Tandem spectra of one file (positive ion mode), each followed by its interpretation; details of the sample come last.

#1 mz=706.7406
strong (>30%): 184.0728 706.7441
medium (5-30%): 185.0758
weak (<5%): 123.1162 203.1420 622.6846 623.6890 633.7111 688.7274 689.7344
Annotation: Small ions: 123.1162 C9H15+. Retention 4216 s.

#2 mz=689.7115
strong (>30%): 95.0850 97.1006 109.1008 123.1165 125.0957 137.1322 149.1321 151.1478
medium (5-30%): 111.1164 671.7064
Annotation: Ranked ion formulas (unconfirmed): C47H93O2+ (96% of fragment height). Top candidate: [M+H]+ of C47H92O2. If C47H93O2+: peaks explained: 671.7064 C47H91O+, 151.1478 C11H19+, 149.1321 C11H17+, 137.1322 C10H17+, 125.0957 C8H13O+, 123.1165 C9H15+, 111.1164 C8H15+, 109.1008 C8H13+, 97.1006 C7H13+, 95.0850 C7H11+. Retention 4217 s.

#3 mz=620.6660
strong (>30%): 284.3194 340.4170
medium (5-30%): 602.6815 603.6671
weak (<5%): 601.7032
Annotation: Tentative composition C42H86NO+. This ion alone may not settle the call. Retention 4219 s.

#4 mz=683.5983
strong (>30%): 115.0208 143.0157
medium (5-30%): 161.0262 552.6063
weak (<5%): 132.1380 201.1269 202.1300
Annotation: Ion C42H83O4S+, likely [M+H]+ of C42H82O4S; structure open. (p = 0.73). Retention 4222 s.
Candidates for C42H82O4S [M+H]+, with the chance of each: octadecyl 3-(3-octadecoxy-3-oxopropyl)sulfanylpropanoate, CCCCCCCCCCCCCCCCCCOC(=O)CCSCCC(=O)OCCCCCCCCCCCCCCCCCC (0.45); CC(C)CCCCCCCCCCCCCCCOC(=O)CCSCCC(=O)OCCCCCCCCCCCCCCCC(C)C (0.04); not listed (0.51)
Annotated peaks: 115.0208 = C5H7OS+; 143.0157 = C6H7O2S+; 161.0262 = C6H9O3S+; 201.1269 = C14H17O+

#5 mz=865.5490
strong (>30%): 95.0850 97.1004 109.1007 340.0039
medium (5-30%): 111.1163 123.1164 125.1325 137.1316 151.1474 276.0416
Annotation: Small ions: 151.1474 C11H19+, 137.1316 C10H17+, 125.1325 C9H17+, 123.1164 C9H15+, 111.1163 C8H15+, 109.1007 C8H13+, 97.1004 C7H13+, 95.0850 C7H11+. Retention 4233 s.

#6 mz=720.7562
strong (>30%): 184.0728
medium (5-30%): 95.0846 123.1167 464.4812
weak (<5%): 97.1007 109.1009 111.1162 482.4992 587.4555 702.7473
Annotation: Small ions: 123.1167 C9H15+, 95.0846 C7H11+. Retention 4235 s.

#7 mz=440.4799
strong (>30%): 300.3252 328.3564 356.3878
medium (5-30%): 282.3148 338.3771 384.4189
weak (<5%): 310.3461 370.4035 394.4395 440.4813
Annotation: Tentative composition C29H62NO+. The call may need more than this one scan. (p = 0.64). Retention 4237 s.
Annotated peaks: 282.3148 = C19H40N+; 300.3252 = C19H42NO+; 328.3564 = C21H46NO+; 338.3771 = C23H48N+; 356.3878 = C23H50NO+; 384.4189 = C25H54NO+; 440.4813 = C29H62NO+ precursor

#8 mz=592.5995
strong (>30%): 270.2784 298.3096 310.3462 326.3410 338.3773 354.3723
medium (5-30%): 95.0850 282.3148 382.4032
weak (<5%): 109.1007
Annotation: Tentative composition C39H78NO2+. (p = 0.90). Retention 4242 s.
Annotated peaks: 95.0850 = C7H11+; 109.1007 = C8H13+; 270.2784 = C17H36NO+; 282.3148 = C19H40N+; 298.3096 = C19H40NO+; 310.3462 = C21H44N+; 326.3410 = C21H44NO+; 338.3773 = C23H48N+; 354.3723 = C23H48NO+; 382.4032 = C25H52NO+

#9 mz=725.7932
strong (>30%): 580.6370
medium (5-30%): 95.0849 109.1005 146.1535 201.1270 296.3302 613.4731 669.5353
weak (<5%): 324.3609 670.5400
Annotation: Small ions: 146.1535 C8H20NO+, 109.1005 C8H13+, 95.0849 C7H11+. Retention 4247 s.

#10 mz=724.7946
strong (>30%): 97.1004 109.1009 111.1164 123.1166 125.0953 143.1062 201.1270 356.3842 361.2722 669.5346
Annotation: Small ions: 143.1062 C8H15O2+, 123.1166 C9H15+, 111.1164 C8H15+, 109.1009 C8H13+, 97.1004 C7H13+. Retention 4247 s.

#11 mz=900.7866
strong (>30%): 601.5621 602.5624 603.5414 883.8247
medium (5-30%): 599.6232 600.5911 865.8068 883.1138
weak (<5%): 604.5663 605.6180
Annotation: The ion is C57H104NO6+. Class: Glycerolipids. What was isolated is the M+2 isotope of that ion. (p = 0.91). Retention 4254 s.

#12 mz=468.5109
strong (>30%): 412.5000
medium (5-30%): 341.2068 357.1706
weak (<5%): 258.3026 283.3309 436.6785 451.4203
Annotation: The ion is C31H66NO+. A better scan would help confirm this. Retention 4254 s.

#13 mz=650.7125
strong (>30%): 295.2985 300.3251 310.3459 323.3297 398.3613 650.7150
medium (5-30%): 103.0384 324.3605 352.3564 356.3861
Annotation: Tentative composition C44H92NO+. A better scan would help confirm this. (p = 0.76). Retention 4255 s.
Annotated peaks: 295.2985 = C20H39O+; 300.3251 = C19H42NO+; 310.3459 = C21H44N+; 323.3297 = C22H43O+; 324.3605 = C22H46N+; 356.3861 = C23H50NO+; 650.7150 = C44H92NO+ precursor

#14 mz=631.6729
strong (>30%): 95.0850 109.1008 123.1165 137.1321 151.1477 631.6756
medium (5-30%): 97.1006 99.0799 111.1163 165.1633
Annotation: Tentative composition C44H87O+. (p = 0.59). Retention 4271 s.
Annotated peaks: 95.0850 = C7H11+; 97.1006 = C7H13+; 99.0799 = C6H11O+; 109.1008 = C8H13+; 111.1163 = C8H15+; 123.1165 = C9H15+; 137.1321 = C10H17+; 151.1477 = C11H19+; 165.1633 = C12H21+; 631.6756 = C44H87O+ precursor

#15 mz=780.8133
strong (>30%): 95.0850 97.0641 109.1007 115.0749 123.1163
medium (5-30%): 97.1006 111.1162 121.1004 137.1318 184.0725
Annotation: Small ions: 137.1318 C10H17+, 123.1163 C9H15+, 121.1004 C9H13+, 115.0749 C6H11O2+, 111.1162 C8H15+, 109.1007 C8H13+, 97.1006 C7H13+, 95.0850 C7H11+. Retention 4279 s.

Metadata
Organism: Homo sapiens
Acquired on: LTQ Orbitrap Velos
Extract: MPLEx chloroform phase (lipids)
Time: 0 h
Material: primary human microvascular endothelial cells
Treatment: mock infection
Method: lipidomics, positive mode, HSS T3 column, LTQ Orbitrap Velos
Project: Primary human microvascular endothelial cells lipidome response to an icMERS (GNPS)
Tags: omics, lipidomics, MERS-CoV
Accession: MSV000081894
